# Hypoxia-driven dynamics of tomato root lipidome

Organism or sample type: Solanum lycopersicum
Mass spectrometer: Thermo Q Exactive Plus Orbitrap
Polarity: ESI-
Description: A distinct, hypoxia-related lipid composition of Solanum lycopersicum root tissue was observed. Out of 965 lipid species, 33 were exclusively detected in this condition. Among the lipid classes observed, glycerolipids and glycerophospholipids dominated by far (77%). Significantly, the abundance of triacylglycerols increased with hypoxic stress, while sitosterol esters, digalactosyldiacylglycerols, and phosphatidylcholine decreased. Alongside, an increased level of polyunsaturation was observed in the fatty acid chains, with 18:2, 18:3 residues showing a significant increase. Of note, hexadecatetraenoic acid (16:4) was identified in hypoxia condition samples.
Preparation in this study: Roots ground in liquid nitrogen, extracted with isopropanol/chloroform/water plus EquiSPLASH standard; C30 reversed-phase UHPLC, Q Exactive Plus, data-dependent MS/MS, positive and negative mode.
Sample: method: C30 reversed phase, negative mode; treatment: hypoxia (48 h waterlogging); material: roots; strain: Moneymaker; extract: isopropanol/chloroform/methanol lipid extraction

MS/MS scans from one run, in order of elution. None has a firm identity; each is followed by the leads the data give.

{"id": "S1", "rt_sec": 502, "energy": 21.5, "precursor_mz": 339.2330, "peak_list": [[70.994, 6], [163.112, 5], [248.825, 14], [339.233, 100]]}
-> Best ion formula, uncertain: C23H31O2-.

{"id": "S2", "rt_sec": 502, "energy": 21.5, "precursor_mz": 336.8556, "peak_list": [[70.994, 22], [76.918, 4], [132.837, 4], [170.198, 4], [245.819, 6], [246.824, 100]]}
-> Likely inorganic or metal-containing ion. This scan alone may not settle the call. Confidence 0.78.

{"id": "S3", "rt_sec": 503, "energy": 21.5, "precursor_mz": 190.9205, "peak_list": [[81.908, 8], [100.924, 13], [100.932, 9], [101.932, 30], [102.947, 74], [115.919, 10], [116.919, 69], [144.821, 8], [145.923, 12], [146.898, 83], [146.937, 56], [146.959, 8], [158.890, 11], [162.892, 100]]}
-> Likely inorganic or metal-containing ion. Confidence 0.80. The spectrum may be mixed.

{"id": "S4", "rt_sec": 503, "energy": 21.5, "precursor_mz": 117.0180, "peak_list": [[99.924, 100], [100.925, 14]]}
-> Likely inorganic or metal-containing ion. This scan alone may not settle the call. Confidence 0.78. The spectrum may be mixed.

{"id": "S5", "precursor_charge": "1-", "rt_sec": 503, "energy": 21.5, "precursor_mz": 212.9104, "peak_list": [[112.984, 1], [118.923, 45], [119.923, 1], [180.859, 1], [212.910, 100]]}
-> Likely inorganic or metal-containing ion. Confidence 0.80.

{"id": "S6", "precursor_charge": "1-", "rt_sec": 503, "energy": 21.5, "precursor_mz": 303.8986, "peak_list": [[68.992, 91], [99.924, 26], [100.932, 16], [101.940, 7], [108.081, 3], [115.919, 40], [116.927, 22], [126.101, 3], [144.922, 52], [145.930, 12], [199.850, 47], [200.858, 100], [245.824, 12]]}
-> Likely inorganic or metal-containing ion. Confidence 0.80.

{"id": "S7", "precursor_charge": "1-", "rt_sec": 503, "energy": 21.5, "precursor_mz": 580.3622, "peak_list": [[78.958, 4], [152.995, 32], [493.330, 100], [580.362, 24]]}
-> Probably PS O-22:0, C28H56NO9P, as [M-H]-. Confidence 0.83.
Assigned peaks: m/z 493.330 C25H50O7P- (C3H5NO2 lost); m/z 580.362 precursor

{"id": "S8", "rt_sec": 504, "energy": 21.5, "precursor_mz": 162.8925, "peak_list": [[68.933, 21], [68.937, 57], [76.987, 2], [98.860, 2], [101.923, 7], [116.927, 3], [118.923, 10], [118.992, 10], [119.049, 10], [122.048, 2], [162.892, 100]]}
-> Likely inorganic or metal-containing ion. Confidence 0.80. The spectrum may be mixed.

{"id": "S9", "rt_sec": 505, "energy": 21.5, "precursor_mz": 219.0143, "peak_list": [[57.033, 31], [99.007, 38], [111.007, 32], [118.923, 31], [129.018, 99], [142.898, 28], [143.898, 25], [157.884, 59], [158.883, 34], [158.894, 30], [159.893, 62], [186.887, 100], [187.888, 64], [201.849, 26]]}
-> Likely inorganic or metal-containing ion. Confidence 0.80.

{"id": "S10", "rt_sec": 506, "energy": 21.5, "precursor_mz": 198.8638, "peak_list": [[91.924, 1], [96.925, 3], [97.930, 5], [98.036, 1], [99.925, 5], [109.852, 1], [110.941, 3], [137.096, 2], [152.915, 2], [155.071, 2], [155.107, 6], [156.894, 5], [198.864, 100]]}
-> Likely inorganic or metal-containing ion. Confidence 0.80. The spectrum may be mixed.

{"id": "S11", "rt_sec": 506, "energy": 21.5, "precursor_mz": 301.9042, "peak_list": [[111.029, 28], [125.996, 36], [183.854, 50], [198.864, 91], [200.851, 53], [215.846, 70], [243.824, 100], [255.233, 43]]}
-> Likely inorganic or metal-containing ion. Confidence 0.80.

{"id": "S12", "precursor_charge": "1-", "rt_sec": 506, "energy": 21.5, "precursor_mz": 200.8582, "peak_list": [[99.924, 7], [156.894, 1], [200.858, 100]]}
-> Likely inorganic or metal-containing ion. This scan alone may not settle the call. Confidence 0.78.

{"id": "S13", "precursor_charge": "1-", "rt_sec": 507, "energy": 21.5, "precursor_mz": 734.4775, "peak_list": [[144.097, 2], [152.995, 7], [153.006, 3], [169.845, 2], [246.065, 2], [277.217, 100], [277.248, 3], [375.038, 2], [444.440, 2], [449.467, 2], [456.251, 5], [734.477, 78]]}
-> C41H69NO8P-; most likely C41H70NO8P as [M-H]-. No structure assigned. Likely class: Glycerophospholipids. Confidence 0.80.
Assigned peaks: m/z 277.217 C18H29O2-; m/z 456.251 C23H39NO6P-; m/z 734.477 precursor

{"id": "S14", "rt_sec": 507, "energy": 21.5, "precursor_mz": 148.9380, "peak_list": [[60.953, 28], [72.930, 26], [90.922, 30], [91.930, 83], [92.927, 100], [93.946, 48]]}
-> Likely inorganic or metal-containing ion. Confidence 0.80. The spectrum may be mixed.

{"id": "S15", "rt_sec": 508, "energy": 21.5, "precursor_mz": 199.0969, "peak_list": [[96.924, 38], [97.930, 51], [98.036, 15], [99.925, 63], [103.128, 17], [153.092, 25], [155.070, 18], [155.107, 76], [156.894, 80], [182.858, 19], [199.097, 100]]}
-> Precursor loses CO2 to 155.107, CH2O2 to 153.092. No formula scored well. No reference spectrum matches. The spectrum may be mixed.

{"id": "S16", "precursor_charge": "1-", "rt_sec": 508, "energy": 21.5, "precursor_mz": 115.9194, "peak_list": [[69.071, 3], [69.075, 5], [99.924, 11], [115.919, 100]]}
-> Likely inorganic or metal-containing ion. This scan alone may not settle the call. Confidence 0.78.

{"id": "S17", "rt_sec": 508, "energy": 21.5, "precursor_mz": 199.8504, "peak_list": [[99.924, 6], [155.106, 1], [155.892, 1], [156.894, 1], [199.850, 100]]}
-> Likely inorganic or metal-containing ion. Confidence 0.80.

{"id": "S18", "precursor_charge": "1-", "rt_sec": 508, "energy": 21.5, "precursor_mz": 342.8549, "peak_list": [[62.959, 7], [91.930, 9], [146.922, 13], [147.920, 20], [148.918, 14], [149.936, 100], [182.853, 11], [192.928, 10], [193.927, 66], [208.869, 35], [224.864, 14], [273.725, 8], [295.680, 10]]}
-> Likely inorganic or metal-containing ion. Confidence 0.80.

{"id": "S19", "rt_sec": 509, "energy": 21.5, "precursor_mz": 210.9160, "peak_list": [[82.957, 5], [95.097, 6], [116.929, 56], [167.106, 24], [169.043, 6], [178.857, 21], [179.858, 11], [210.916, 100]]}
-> Likely inorganic or metal-containing ion. Confidence 0.80.

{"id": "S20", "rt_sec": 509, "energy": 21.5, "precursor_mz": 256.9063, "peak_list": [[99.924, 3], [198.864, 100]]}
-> Likely inorganic or metal-containing ion. This scan alone may not settle the call. Confidence 0.78.

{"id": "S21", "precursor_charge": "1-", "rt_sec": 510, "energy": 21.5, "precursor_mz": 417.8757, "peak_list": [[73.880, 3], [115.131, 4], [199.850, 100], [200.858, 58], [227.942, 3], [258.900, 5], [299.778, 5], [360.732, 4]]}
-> Likely inorganic or metal-containing ion. Confidence 0.80.

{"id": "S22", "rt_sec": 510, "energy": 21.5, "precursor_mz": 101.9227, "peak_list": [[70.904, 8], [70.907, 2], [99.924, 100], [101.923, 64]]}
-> Likely inorganic or metal-containing ion. This scan alone may not settle the call. Confidence 0.78. The spectrum may be mixed.

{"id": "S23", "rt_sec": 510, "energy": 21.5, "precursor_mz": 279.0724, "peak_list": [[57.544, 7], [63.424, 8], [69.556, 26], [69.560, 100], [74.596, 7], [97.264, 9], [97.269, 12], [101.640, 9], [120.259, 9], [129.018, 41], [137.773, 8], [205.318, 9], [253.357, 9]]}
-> Best ion formula, uncertain: C10H15O9-. This scan alone may not settle the call. Much of the strong signal is not assigned to this ion.

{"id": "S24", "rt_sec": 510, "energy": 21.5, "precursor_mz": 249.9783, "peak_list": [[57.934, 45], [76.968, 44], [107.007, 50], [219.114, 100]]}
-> Likely inorganic or metal-containing ion. This scan alone may not settle the call. Confidence 0.78. The spectrum may be mixed.

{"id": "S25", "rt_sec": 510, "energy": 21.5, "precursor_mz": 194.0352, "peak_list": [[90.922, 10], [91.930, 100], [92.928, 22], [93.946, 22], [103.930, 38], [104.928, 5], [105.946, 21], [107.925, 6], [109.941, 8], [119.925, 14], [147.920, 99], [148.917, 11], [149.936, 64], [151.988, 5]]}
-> Likely inorganic or metal-containing ion. Confidence 0.80. The spectrum may be mixed.

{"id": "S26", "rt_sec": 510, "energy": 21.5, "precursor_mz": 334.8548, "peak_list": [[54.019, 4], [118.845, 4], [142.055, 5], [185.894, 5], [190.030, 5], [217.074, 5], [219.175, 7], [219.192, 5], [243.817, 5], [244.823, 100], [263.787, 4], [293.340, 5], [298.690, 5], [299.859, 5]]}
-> Likely inorganic or metal-containing ion. Confidence 0.80.

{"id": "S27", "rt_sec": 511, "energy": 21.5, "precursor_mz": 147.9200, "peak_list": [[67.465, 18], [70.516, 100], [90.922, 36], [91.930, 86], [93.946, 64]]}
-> Likely inorganic or metal-containing ion. This scan alone may not settle the call. Confidence 0.78.

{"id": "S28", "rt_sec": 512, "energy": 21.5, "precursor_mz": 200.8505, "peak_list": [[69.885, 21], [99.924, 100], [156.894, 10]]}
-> Likely inorganic or metal-containing ion. This scan alone may not settle the call. Confidence 0.78. The spectrum may be mixed.

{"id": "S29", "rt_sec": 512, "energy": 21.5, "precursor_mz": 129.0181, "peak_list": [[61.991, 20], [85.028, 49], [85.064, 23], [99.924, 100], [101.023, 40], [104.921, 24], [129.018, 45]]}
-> Likely inorganic or metal-containing ion. This scan alone may not settle the call. Confidence 0.78. The spectrum may be mixed.
